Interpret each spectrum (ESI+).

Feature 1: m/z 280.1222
70.066 6 C4H8N+
74.007 15 C2H4NS+
79.055 6 C6H7+
81.071 7 C6H9+
84.082 20 C5H10N+
85.085 11
93.070 8 C7H9+
95.086 24 C7H11+
107.050 8 C7H7O+
107.086 7 C8H11+
109.065 6 C7H9O+
120.012 100 C3H6NO2S+
121.065 6 C8H9O+
123.081 7 C8H11O+
127.040 14 C6H7O3+
131.086 8 C10H11+
149.024 23 C8H5O3+
150.027 21
154.087 12 C8H12NO2+
159.081 7
168.042 6
177.092 16 C11H13O2+
216.106 9 C10H18NO2S+
217.090 6 C10H17O3S+
244.101 18 C11H18NO3S+
262.111 22
263.092 10
280.123 64 C11H22NO5S+ precursor
What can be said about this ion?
Ion formula probably C11H22NO5S+. Elutes at 7.0 min.

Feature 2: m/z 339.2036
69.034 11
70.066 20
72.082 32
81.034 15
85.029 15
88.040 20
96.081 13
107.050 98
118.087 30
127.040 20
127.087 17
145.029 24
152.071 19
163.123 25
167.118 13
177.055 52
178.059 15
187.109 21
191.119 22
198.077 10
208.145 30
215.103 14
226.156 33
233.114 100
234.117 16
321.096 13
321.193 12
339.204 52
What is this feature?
Mass differences fit H2O to 321.193. By mass alone: 152.071 C8H10NO2+, 127.087 C6H11N2O+, 127.040 C6H7O3+, 118.087 C5H12NO2+, 107.050 C7H7O+, 96.081 C6H10N+, 88.040 C3H6NO2+, 85.029 C4H5O2+, 81.034 C5H5O+, 72.082 C4H10N+, 69.034 C4H5O+. Elutes at 7.0 min.

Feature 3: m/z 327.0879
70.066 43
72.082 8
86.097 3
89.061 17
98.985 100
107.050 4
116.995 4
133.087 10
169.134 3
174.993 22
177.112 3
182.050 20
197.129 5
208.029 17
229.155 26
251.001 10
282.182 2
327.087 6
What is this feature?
By mass alone: 133.087 C6H13O3+, 89.061 C4H9O2+. Elutes at 7.0 min.

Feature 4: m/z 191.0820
58.066 18
79.055 12 C6H7+
91.055 20 C7H7+
93.071 14 C7H9+
95.050 12 C6H7O+
95.086 19 C7H11+
105.071 57 C8H9+
107.050 15 C7H7O+
107.086 35 C8H11+
119.086 21 C9H11+
121.065 14 C8H9O+
121.102 29
131.086 31
133.065 100 C9H9O+
133.102 44
135.081 18 C9H11O+
136.076 15 C8H10NO+
145.102 21
146.060 26 C9H8NO+
147.117 18
149.071 15 C8H9N2O+
149.097 63
149.133 13
164.070 17
173.097 12
173.133 38
174.055 17 C10H8NO2+
191.082 36 C10H11N2O2+ precursor
Best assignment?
Ion formula probably C10H11N2O2+. Elutes at 7.0 min.

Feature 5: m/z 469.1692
83.011 2 C2H4NaO2+
95.011 2 C3H4NaO2+
96.019 1
111.006 1
112.014 1
113.022 5 C3H6NaO3+
144.003 1
157.048 1 C5H10NaO4+
161.060 1
178.063 1
185.043 6 C6H10NaO5+
201.037 3 C6H10NaO6+
203.053 2 C6H12NaO6+
215.068 1
217.048 2 C10H10NaO4+
232.071 19 C11H13NaO4+•
233.075 3
259.079 3 C9H16NaO7+
275.090 2 C13H16NaO5+
307.117 1
438.151 3 C19H27NaO10+•
439.158 3
469.170 100 C20H30NaO11+ precursor
What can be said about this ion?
[M+Na]+ of C20H30O11; a weak lead is COc1cc(C=CCO)cc(OC)c1OC(CO)COC1OC(CO)C(O)C(O)C1O or something close to it. Elutes at 7.0 min.
Possible structures for C20H30O11 [M+Na]+ (probability): 65% COc1cc(C=CCO)cc(OC)c1OC(CO)COC1OC(CO)C(O)C(O)C1O; 35% other

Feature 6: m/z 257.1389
57.034 5 C3H5O+
75.045 3
81.071 2
105.071 27 C8H9+
106.074 3
107.050 3
121.065 4 C8H9O+
123.045 3
133.065 62 C9H9O+
134.069 6
137.060 100 C8H9O2+
138.064 15
163.075 5 C10H11O2+
165.092 34 C10H13O2+
166.095 5
175.076 3
183.102 8 C10H15O3+
221.118 3
229.097 3
257.138 3 C13H21O5+ precursor
What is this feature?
Tentatively 2-[4-(3-Hydroxypropyl)-2-methoxyphenoxy]-1,3-propanediol, COc1cc(CCCO)ccc1OC(CO)CO (C13H20O5, [M+H]+). Elutes at 7.0 min.
Possible structures for C13H20O5 [M+H]+ (probability): 63% 2-[4-(3-Hydroxypropyl)-2-methoxyphenoxy]-1,3-propanediol, COc1cc(CCCO)ccc1OC(CO)CO; 37% other

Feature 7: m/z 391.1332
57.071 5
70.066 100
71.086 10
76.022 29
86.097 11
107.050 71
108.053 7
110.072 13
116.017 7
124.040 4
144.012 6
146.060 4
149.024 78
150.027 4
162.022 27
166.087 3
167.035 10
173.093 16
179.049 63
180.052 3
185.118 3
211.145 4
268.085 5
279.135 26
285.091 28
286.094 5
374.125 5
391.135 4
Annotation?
By mass alone: 173.093 C7H13N2O3+, 149.024 C8H5O3+, 110.072 C5H8N3+, 107.050 C7H7O+, 86.097 C5H12N+. Elutes at 7.0 min.

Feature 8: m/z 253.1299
72.082 8 C4H10N+
79.055 6 C6H7+
80.050 7 C5H6N+
81.034 26 C5H5O+
81.071 10 C6H9+
85.029 8 C4H5O2+
91.055 7 C7H7+
93.071 7 C7H9+
95.050 6 C6H7O+
98.985 8
108.045 16 C6H6NO+
109.066 9 C7H9O+
120.081 7 C8H10N+
122.024 13 C6H4NO2+
122.097 31 C8H12N+
147.092 6 C9H11N2+
148.076 9 C9H10NO+
150.092 10 C9H12NO+
152.035 23 C7H6NO3+
181.087 15
188.071 13
190.086 6 C9H10N4O+•
194.082 18 C10H12NO3+
206.082 13
218.078 6
235.133 10
236.102 14
253.130 100 C11H17N4O3+ precursor
Best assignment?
Ion formula probably C11H17N4O3+. This spectrum alone may not be enough to confirm it. Elutes at 7.0 min.
Possible structures for C11H16N4O3 [M+H]+ (probability): 43% Histidylproline, NC(Cc1c[nH]cn1)C(=O)N1CCCC1C(=O)O; 4% Pro-His, O=C(O)C(Cc1cnc[nH]1)NC(=O)C1CCCN1; 53% other

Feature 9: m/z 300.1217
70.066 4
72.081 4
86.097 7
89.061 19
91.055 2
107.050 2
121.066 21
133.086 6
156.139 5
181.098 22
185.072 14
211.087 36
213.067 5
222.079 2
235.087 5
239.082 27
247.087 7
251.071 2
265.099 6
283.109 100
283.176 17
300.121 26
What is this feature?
By mass alone: 133.086 C6H13O3+, 121.066 C8H9O+, 89.061 C4H9O2+, 86.097 C5H12N+. Elutes at 7.0 min.

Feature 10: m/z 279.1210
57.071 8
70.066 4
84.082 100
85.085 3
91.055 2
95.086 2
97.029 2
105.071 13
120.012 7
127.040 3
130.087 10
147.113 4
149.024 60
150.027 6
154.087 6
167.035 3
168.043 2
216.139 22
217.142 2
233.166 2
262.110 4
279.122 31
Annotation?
By mass alone: 154.087 C8H12NO2+, 130.087 C6H12NO2+, 105.071 C8H9+, 84.082 C5H10N+. Elutes at 7.0 min.

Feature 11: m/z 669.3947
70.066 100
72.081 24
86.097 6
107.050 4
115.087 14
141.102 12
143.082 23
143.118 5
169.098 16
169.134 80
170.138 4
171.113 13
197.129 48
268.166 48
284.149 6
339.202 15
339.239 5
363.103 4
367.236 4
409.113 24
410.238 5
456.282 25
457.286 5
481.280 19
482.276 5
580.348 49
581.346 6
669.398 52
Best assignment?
By mass alone: 169.134 C9H17N2O+, 143.082 C6H11N2O2+, 115.087 C5H11N2O+, 86.097 C5H12N+, 72.081 C4H10N+. Elutes at 7.0 min.

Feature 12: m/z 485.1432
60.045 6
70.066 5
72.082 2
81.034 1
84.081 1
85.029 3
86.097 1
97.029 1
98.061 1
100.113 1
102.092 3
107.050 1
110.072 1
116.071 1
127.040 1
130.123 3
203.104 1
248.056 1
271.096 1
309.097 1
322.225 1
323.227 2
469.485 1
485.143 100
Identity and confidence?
By mass alone: 130.123 C7H16NO+, 127.040 C6H7O3+, 116.071 C5H10NO2+, 110.072 C5H8N3+, 107.050 C7H7O+, 102.092 C5H12NO+, 100.113 C6H14N+, 98.061 C5H8NO+, 97.029 C5H5O2+, 86.097 C5H12N+, 85.029 C4H5O2+, 84.081 C5H10N+, 81.034 C5H5O+, 72.082 C4H10N+. Elutes at 7.0 min.

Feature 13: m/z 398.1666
59.050 12 C3H7O+
69.034 5 C4H5O+
70.066 31
72.082 7
81.034 4
84.081 3
85.029 19 C4H5O2+
87.008 8 C3H3O3+
97.029 10 C5H5O2+
99.045 4
101.060 53 C5H9O2+
102.064 4
105.019 8 C3H5O4+
107.050 4 C7H7O+
109.029 6 C6H5O2+
115.076 78 C6H11O2+
116.079 5
127.040 13 C6H7O3+
133.087 100 C6H13O3+
134.090 7
145.050 5 C6H9O4+
159.029 4
229.155 26
231.052 2
What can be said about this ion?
Ion formula probably C15H28NO11+. Another ion of the same compound would help confirm this. Elutes at 7.0 min.

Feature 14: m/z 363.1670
60.056 3
70.066 73 C4H8N+
71.050 10 C4H7O+
74.061 5 C3H8NO+
86.097 2
91.055 3
95.061 4 C5H7N2+
116.071 3 C5H10NO2+
117.071 43 C9H9+
118.074 6
120.081 3 C8H10N+
141.066 7 C6H9N2O2+
145.065 9 C10H9O+
153.103 2
161.060 4 C10H9O2+
166.087 3 C9H12NO2+
171.113 6 C8H15N2O2+
178.087 2
188.071 10 C11H10NO2+
199.108 7 C9H15N2O3+
202.108 3 C9H16NO4+
263.140 18 C14H19N2O3+
276.124 5 C15H18NO4+
285.125 3 C16H17N2O3+
286.107 8 C14H14N4O3+•
287.111 3
304.118 5
363.167 100 C17H23N4O5+ precursor
What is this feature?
Ion C17H23N4O5+, likely [M+H]+ of C17H22N4O5; structure open. Elutes at 7.0 min.

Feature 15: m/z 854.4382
60.045 5 C2H6NO+
70.030 2 C3H4NO+
72.082 4 C4H10N+
86.097 17 C5H12N+
87.056 6 C3H7N2O+
110.072 32 C5H8N3+
127.051 6 C5H7N2O2+
156.077 45 C6H10N3O2+
157.061 11 C6H9N2O3+
172.072 9 C6H10N3O3+
173.057 2
175.072 5 C6H11N2O4+
185.165 3 C10H21N2O+
203.067 16 C7H11N2O5+
242.077 2
243.135 4 C11H19N2O4+
260.091 4 C10H10N7O2+
269.163 5 C12H21N4O3+
271.130 2 C12H19N2O5+
285.157 4
287.100 4 C10H15N4O6+
329.110 5
356.121 2
374.132 6
428.180 2
442.196 2
487.215 2
854.439 100 C36H60N11O13+ precursor
Best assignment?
Ion formula probably C36H60N11O13+. Elutes at 7.0 min.

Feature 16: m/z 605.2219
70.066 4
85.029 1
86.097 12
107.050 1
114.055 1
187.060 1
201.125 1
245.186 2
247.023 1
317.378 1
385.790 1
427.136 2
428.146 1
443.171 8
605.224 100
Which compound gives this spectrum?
Mass differences fit C6H10O5 to 443.171. By mass alone: 107.050 C7H7O+, 86.097 C5H12N+, 85.029 C4H5O2+. Elutes at 7.0 min.

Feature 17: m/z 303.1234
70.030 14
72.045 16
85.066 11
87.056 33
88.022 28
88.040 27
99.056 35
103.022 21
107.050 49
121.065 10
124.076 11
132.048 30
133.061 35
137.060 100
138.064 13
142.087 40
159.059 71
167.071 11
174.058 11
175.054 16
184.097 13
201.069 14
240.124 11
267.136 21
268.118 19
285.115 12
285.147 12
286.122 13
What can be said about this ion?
Composition C17H19O5+; not identified further. A better scan would help confirm this. Elutes at 7.1 min.

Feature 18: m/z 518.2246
70.066 17 C4H8N+
72.082 34 C4H10N+
74.061 7 C3H8NO+
84.045 14 C4H6NO+
84.081 21 C5H10N+
86.097 100 C5H12N+
87.100 10
107.050 22 C7H7O+
126.055 7 C6H8NO2+
130.087 30 C6H12NO2+
132.066 6 C5H10NO3+
132.102 21 C6H14NO2+
137.060 23 C8H9O2+
138.055 23 C7H8NO2+
145.097 18
173.092 5
186.125 17
187.128 6
187.144 7
202.108 20 C9H16NO4+
214.121 6
245.187 27
246.191 8
305.190 9
328.138 6
364.162 35 C15H26NO9+
369.194 6 C19H29O7+
518.227 23 C23H36NO12+ precursor
Best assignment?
Ion C23H36NO12+, likely [M+H]+ of C23H35NO12; structure open. A better scan would help confirm this. Elutes at 7.1 min.

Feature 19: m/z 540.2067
69.034 2
70.066 8 C4H8N+
85.029 3
86.097 8 C5H12N+
97.029 2
110.071 2
159.081 3
175.076 2
189.091 18 C12H13O2+
198.150 7 C11H20NO2+
201.092 3
216.160 14 C11H22NO3+
219.102 100 C13H15O3+
220.106 10
237.112 3
329.082 3
347.092 7
379.120 10
540.204 30 C23H35NNaO12+ precursor
Identity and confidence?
Ion C23H35NNaO12+, likely [M+Na]+ of C23H35NO12; structure open. Another ion of the same compound would help confirm this. Elutes at 7.1 min.

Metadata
Organism or sample type: Cyrtopodium glutiniferum
Instrument: Q Exactive Plus
Preparation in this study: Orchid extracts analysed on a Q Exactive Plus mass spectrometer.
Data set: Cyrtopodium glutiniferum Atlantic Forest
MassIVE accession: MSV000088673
